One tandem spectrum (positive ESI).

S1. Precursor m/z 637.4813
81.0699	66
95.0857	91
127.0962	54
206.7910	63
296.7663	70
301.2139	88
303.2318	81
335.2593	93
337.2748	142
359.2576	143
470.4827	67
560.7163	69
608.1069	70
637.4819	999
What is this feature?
Tentative composition C39H66NaO5+. RT 12.9 min.
Peak assignments: 637.4819 C39H66NaO5+ (precursor) | 337.2748 C21H37O3+ | 335.2593 C21H35O3+ | 303.2318 C20H31O2+ | 301.2139 C18H30NaO2+ | 95.0857 C7H11+ | 81.0699 C6H9+

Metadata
Acquired on: Q Exactive
Sample: material: Onions; method: reverse phase C18, positive ESI, Q Exactive; extract: methanol-water 1:1
Data set: Burger ingredients common human diet
Tags: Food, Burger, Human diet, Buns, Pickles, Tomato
